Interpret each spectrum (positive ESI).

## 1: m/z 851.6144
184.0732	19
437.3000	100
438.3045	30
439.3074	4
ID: Ion formula probably C54H84NaO6+. tR 6.2 min.
Fragment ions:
m/z 437.3000 C27H42NaO3+

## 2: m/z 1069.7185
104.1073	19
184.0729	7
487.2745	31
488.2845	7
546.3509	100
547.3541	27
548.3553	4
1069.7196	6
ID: Ion formula C52H108N2NaO14P2+; adduct and structure open. Much of the strong signal is not assigned to this ion. tR 6.4 min.

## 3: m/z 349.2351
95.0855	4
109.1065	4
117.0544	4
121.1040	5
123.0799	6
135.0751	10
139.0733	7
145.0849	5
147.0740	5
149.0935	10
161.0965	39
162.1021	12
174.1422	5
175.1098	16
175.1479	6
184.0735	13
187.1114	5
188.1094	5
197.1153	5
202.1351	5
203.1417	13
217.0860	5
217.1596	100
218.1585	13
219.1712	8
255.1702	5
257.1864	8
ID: Ion C21H33O4+, likely [M+H]+ of C21H32O4; structure open. tR 6.5 min.
Fragment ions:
m/z 95.0855 C7H11+
m/z 117.0544 C5H9O3+
m/z 123.0799 C8H11O+
m/z 145.0849 C7H13O3+
m/z 161.0965 C11H13O+
m/z 175.1479 C13H19+
m/z 187.1114 C13H15O+
m/z 197.1153 C11H17O3+
m/z 203.1417 C14H19O+
m/z 217.1596 C15H21O+

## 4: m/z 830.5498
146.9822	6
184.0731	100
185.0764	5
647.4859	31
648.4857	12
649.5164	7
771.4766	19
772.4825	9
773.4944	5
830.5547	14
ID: Ion formula probably C42H82NNaO11P+. tR 6.8 min.
Fragment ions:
m/z 771.4766 C39H73NaO11P+ loss of C3H9N
m/z 773.4944 C39H75NaO11P+ loss of C3H7N
m/z 830.5547 C42H82NNaO11P+ precursor

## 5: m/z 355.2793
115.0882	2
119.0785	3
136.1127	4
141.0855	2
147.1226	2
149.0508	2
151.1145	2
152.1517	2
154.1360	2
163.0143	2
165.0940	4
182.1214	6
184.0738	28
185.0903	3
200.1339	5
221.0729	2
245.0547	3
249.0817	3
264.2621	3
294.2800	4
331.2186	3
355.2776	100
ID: Fragments with one fitting formula: 147.1226 C5H15N4O+, 136.1127 C9H14N+. No formula scored well. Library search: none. tR 6.8 min.

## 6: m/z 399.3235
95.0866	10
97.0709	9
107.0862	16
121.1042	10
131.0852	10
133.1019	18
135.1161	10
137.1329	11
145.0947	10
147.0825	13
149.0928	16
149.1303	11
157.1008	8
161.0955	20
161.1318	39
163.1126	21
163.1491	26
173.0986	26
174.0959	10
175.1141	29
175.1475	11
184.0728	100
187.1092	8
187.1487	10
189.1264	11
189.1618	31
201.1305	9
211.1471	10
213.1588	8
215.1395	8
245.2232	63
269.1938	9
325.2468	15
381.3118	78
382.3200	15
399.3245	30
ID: Precursor loses H2O to 381.3118. Fragments with one fitting formula: 163.1491 C12H19+, 163.1126 C11H15O+, 137.1329 C10H17+, 133.1019 C10H13+, 107.0862 C8H11+, 95.0866 C7H11+. No formula scored well. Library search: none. tR 7.2 min.

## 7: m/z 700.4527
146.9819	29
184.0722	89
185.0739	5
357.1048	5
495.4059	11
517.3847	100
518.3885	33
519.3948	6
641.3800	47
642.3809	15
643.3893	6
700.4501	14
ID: Ion C35H68NNaO9P+, likely [M+Na]+ of C35H68NO9P; structure open. Class: Glycerophospholipids. tR 7.3 min.
Fragment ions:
m/z 641.3800 C32H59NaO9P+ loss of C3H9N
m/z 643.3893 C32H61NaO9P+ loss of C3H7N
m/z 700.4501 C35H68NNaO9P+ precursor

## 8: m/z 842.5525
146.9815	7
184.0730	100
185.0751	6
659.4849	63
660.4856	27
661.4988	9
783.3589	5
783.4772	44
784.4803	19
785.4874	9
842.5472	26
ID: Ion formula probably C43H82NNaO11P+. Class: Glycerophospholipids. tR 7.4 min.
Fragment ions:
m/z 783.4772 C40H73NaO11P+ loss of C3H9N
m/z 785.4874 C40H75NaO11P+ loss of C3H7N
m/z 842.5472 C43H82NNaO11P+ precursor

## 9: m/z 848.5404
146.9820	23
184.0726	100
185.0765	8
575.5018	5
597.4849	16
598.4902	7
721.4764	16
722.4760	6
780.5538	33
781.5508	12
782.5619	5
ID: Ion formula probably C45H80NNaO10P+. This ion alone may not settle the call. tR 8.0 min.

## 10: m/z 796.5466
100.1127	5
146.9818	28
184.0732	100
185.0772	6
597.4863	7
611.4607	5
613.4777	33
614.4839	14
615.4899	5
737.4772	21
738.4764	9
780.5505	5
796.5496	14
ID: Ion formula probably C42H80NNaO9P+. tR 8.0 min.
Fragment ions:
m/z 100.1127 C6H14N+
m/z 737.4772 C39H71NaO9P+ loss of C3H9N
m/z 796.5496 C42H80NNaO9P+ precursor

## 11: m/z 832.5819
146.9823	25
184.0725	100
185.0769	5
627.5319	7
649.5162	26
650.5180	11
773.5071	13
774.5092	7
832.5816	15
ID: Ion formula probably C46H84NNaO8P+. Class: Glycerophospholipids. tR 8.1 min.
Fragment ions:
m/z 773.5071 C43H75NaO8P+ loss of C3H9N
m/z 774.5092 C42H74NNaO8P+ loss of C4H10
m/z 832.5816 C46H84NNaO8P+ precursor

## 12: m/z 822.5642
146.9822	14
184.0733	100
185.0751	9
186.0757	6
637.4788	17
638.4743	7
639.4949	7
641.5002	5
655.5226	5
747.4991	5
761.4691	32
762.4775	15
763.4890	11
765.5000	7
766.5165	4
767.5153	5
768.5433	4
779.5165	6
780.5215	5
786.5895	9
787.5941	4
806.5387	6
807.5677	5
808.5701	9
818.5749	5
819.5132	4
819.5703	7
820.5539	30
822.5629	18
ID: A weak lead: PC 38:6;O, C46H80NO9P, [M+H]+. tR 8.4 min.
Fragment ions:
m/z 747.4991 C43H72O8P+ loss of C3H9NO
m/z 763.4890 C43H72O9P+ loss of C3H9N
m/z 765.5000 C43H74O9P+ loss of C3H7N
m/z 767.5153 C43H76O9P+ loss of C3H5N
m/z 779.5165 C44H76O9P+ loss of C2H5N
m/z 780.5215 C43H75NO9P+ loss of C3H6
m/z 806.5387 C45H77NO9P+ loss of CH4
m/z 822.5629 C46H81NO9P+ precursor

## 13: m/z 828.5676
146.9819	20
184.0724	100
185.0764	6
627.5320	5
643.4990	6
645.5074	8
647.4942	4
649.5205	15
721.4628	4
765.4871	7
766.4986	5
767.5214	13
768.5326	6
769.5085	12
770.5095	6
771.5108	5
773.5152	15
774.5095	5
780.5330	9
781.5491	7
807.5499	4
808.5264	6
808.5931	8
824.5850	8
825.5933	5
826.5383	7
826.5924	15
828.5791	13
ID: Ion formula probably C43H84NNaO10P+. This ion alone may not settle the call. tR 8.4 min.
Fragment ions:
m/z 767.5214 C41H77NaO9P+ loss of C2H7NO
m/z 771.5108 C40H77NaO10P+ loss of C3H7N
m/z 828.5791 C43H84NNaO10P+ precursor

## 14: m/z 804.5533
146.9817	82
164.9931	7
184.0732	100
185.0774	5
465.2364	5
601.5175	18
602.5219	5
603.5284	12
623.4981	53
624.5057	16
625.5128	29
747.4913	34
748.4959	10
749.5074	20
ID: Probably PC 38:7, C46H78NO8P, as [M+H]+. A better scan would help confirm this. tR 8.4 min.
Fragment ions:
m/z 164.9931 C4H6O5P+
m/z 465.2364 C25H38O6P+
m/z 601.5175 C39H69O4+
m/z 624.5057 C37H71NO4P+
m/z 747.4913 C43H72O8P+ loss of C3H7N
m/z 749.5074 C43H74O8P+ loss of C3H5N

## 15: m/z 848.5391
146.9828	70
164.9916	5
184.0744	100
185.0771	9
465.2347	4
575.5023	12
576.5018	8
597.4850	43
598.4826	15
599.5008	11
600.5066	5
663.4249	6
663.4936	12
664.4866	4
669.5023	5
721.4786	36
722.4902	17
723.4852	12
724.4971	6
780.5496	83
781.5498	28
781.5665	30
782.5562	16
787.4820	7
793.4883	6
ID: Ion formula probably C45H80NNaO10P+. This ion alone may not settle the call. tR 8.5 min.
Fragment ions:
m/z 164.9916 C2H7NaO5P+
m/z 787.4820 C43H73NaO9P+ loss of C2H7NO

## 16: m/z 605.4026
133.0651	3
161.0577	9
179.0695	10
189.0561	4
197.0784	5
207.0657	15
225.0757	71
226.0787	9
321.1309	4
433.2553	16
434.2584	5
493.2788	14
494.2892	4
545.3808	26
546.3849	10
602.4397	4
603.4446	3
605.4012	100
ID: Ion formula probably C33H58NaO8+. tR 8.6 min.
Fragment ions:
m/z 133.0651 C9H9O+
m/z 161.0577 C8H10NaO2+
m/z 179.0695 C10H11O3+
m/z 189.0561 C11H9O3+
m/z 197.0784 C8H14NaO4+
m/z 207.0657 C11H11O4+
m/z 225.0757 C11H13O5+
m/z 433.2553 C23H38NaO6+
m/z 493.2788 C25H42NaO8+
m/z 545.3808 C31H54NaO6+ loss of C2H4O2
m/z 605.4012 C33H58NaO8+ precursor

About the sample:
Source given for the study: animalia
Acquired on: maXis
Preparation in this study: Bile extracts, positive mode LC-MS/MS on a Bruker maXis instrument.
Method: positive mode LC-MS/MS, maXis
Material: bile
Dataset: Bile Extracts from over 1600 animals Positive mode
Tags: Bile Acids, Animals, Bile Salts
